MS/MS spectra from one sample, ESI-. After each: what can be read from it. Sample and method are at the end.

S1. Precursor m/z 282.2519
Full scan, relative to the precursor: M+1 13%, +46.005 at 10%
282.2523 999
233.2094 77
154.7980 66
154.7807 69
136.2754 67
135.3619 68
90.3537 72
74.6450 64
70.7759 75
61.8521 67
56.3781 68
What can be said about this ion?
Best ion formula, uncertain: C18H33O2-. The selected precursor is its M+1 isotope peak. It comes off at 804 s. Collision energy 30.

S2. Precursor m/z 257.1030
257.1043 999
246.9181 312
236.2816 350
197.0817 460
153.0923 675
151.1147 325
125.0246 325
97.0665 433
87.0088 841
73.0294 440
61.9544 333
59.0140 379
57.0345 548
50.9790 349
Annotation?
Best ion formula, uncertain: C12H17O6-. Confidence 0.68. The spectrum may be mixed. It comes off at 807 s. Collision energy 30.
Annotated peaks: 57.0345 = C3H5O- | 59.0140 = C2H3O2- (C10H14O4 lost) | 73.0294 = C3H5O2- (C9H12O4 lost) | 87.0088 = C3H3O3- (C9H14O3 lost) | 97.0665 = C6H9O- (C6H8O5 lost) | 125.0246 = C6H5O3- (C6H12O3 lost) | 153.0923 = C9H13O2- (C3H4O4 lost) | 197.0817 = C10H13O4- (C2H4O2 lost) | 257.1043 = C12H17O6- precursor

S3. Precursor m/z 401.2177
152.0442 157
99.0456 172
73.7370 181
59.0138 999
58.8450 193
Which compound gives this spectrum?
Composition C20H33O8-; not identified further. Confidence 1.00. The spectrum may be mixed. It comes off at 805 s. Collision energy 30.
Annotated peaks: 59.0138 = C2H3O2- | 99.0456 = C5H7O2-

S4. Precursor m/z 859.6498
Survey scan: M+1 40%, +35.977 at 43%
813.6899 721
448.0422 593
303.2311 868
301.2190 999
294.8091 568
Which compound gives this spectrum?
Best ion formula, uncertain: C48H91O12-. This scan alone may not settle the call. It comes off at 804 s. Collision energy 30.

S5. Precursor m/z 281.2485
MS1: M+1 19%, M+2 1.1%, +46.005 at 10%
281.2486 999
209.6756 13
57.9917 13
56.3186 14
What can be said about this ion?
Best ion formula, uncertain: C18H33O2-. This scan alone may not settle the call. It comes off at 804 s. Collision energy 30.

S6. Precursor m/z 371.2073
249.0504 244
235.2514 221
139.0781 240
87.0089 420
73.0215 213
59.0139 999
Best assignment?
Best ion formula, uncertain: C19H31O7-. Confidence 0.83. The spectrum may be mixed. It comes off at 805 s. Collision energy 30.
Annotated peaks: 59.0139 = C2H3O2- | 87.0089 = C3H3O3-

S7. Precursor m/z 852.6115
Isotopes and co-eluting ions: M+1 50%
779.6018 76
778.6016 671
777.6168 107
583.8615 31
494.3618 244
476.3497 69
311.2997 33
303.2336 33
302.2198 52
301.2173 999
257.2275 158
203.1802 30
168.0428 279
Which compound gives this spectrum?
Best ion formula, uncertain: C48H87NO9P-. It comes off at 807 s. Collision energy 30.
Annotated peaks: 168.0428 = C4H11NO4P- | 257.2275 = C19H29- | 301.2173 = C20H29O2- | 476.3497 = C25H51NO5P- | 494.3618 = C25H53NO6P- | 777.6168 = C47H86O6P- (CHNO3 lost)

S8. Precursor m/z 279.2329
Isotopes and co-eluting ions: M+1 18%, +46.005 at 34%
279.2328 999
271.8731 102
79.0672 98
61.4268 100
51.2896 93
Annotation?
Best ion formula, uncertain: C18H31O2-. This scan alone may not settle the call. It comes off at 807 s. Collision energy 30.

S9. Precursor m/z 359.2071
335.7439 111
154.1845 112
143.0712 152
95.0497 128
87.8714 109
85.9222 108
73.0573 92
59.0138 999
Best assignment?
Best ion formula, uncertain: C18H31O7-. Confidence 0.87. The spectrum may be mixed. It comes off at 803 s. Collision energy 30.
Annotated peaks: 59.0138 = C2H3O2- | 95.0497 = C6H7O- | 143.0712 = C7H11O3-

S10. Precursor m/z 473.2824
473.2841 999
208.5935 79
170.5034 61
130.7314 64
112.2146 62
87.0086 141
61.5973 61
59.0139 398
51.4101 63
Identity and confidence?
[M+Cl]- of C29H42O3; best candidate, uncertain: (2,4-ditert-butylphenyl) 3,5-ditert-butyl-4-hydroxybenzoate, CC(C)(C)c1ccc(OC(=O)c2cc(C(C)(C)C)c(O)c(C(C)(C)C)c2)c(C(C)(C)C)c1. Another ion of the same compound would help confirm this. Confidence 0.60. The spectrum may be mixed. It comes off at 805 s. Collision energy 30.
Annotated peaks: 59.0139 = C2H3O2- | 87.0086 = C3H3O3- | 473.2841 = C29H42ClO3- precursor

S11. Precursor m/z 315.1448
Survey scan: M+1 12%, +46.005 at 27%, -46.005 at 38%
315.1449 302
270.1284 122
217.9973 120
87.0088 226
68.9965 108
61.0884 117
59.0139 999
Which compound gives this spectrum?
Composition C15H23O7-; not identified further. This scan alone may not settle the call. Confidence 0.93. It comes off at 806 s. Collision energy 30.
Annotated peaks: 59.0139 = C2H3O2- | 87.0088 = C3H3O3- | 315.1449 = C15H23O7- precursor

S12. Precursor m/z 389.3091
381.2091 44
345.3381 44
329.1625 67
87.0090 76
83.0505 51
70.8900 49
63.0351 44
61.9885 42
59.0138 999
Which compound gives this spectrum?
Formula candidates: C22H45O3S- (61% of fragment height). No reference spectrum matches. The spectrum may be mixed. It comes off at 807 s. Collision energy 30.

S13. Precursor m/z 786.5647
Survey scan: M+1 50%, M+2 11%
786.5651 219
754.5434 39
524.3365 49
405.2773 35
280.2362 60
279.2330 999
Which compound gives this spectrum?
Ion C43H81NO9P-, likely [M-H]- of C43H82NO9P; structure open. Likely class: Glycerophospholipids. Confidence 0.72. It comes off at 807 s. Collision energy 30.
Annotated peaks: 279.2330 = C18H31O2- | 524.3365 = C25H51NO8P- | 786.5651 = C43H81NO9P- precursor

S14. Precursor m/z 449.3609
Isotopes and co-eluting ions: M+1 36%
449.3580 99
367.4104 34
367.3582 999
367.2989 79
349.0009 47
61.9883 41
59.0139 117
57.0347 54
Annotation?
No confident formula. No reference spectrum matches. It comes off at 805 s. Collision energy 30.

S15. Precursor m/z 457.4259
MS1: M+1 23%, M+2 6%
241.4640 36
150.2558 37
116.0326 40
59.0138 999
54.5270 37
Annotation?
Best ion formula, uncertain: C28H57O4-. This scan alone may not settle the call. Confidence 0.90. It comes off at 804 s. Collision energy 30.
Annotated peaks: 59.0138 = C2H3O2-

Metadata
Source: Caenorhabditis elegans
Instrument: Thermo Orbitrap ID-X Tribrid
Study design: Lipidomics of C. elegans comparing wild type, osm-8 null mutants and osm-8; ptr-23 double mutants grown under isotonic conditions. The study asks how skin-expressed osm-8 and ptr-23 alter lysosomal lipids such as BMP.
Run details: medium: NGM plates with OP50, 51 mM NaCl; method: negative mode lipidomics, C18; time: day 1 adult; material: whole worms (day 1 adults); genotype: osm-8(dr170) ptr-23(dr180) double mutant
Data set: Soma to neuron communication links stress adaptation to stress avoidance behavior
